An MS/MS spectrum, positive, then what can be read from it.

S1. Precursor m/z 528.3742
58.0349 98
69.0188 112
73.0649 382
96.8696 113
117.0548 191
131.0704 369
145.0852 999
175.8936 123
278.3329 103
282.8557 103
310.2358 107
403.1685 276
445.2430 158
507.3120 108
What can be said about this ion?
C25H54NO10+; most likely C25H50O10 as [M+NH4]+. No structure assigned. This scan alone may not settle the call. (p = 0.78). It comes off at 502 s.
Peak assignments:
- 73.0649 C4H9O+
- 117.0548 C5H9O3+
- 131.0704 C6H11O3+
- 145.0852 C7H13O3+

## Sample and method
Source given for the study: environmental samples
MS platform: LTQ Orbitrap Elite
Sample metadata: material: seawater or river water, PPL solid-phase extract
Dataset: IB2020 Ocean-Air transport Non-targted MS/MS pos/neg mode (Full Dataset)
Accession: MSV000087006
